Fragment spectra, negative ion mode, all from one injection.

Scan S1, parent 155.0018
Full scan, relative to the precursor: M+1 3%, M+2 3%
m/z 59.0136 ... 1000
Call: Tentative composition C3H7O5S-. This spectrum alone may not be enough to confirm it. RT 61 s. Collision energy 35.
Assigned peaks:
- 59.0136 C2H3O2- loss of CH4O3S
Structure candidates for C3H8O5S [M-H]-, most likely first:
- LLQ, O=S(=O)(O)CC(O)CO, p=0.45
- 2,2-dihydroxypropane-1-sulfonic acid, CC(O)(O)CS(=O)(=O)O, p=0.03
- not listed, p=0.52

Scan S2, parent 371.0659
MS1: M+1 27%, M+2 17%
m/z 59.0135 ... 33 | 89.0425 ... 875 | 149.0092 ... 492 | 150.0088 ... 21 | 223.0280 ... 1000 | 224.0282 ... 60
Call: Formula candidates: C13H15N4O7S- (90% of fragment height). RT 62 s. Collision energy 35.

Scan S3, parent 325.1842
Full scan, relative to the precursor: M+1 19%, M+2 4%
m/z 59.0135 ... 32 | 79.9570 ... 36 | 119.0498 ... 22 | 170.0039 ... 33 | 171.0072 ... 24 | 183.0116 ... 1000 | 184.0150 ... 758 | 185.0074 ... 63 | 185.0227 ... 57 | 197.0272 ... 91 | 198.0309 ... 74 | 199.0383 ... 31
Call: Tentative composition C18H29O3S-. This spectrum alone may not be enough to confirm it. RT 63 s. Collision energy 35.
Assigned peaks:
- 197.0272 C9H9O3S-
- 183.0116 C8H7O3S-
Structure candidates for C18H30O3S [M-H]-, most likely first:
- 4-dodecan-3-ylbenzenesulfonic acid, CCCCCCCCCC(CC)c1ccc(S(=O)(=O)O)cc1, p=0.12
- 4-dodecan-6-ylbenzenesulfonic acid, CCCCCCC(CCCCC)c1ccc(S(=O)(=O)O)cc1, p=0.09
- 4-dodecan-2-ylbenzenesulfonic acid, CCCCCCCCCCC(C)c1ccc(S(=O)(=O)O)cc1, p=0.05
- Dodecylbenzenesulfonic acid, CCCCCCCCCCCCc1ccc(S(=O)(=O)O)cc1, p=0.04
- not listed, p=0.70

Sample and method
Organism: Homo sapiens
MS platform: Thermo Orbitrap Fusion Lumos Tribrid
Preparation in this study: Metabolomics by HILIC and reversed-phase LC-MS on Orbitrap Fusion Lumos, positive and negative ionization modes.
This injection: treatment: rapamycin (mTOR inhibitor); material: CAR-T cells; method: HILIC negative mode; health: leukemia, short-term responder to CD19 CAR T therapy; outcome: Short term responders
Study: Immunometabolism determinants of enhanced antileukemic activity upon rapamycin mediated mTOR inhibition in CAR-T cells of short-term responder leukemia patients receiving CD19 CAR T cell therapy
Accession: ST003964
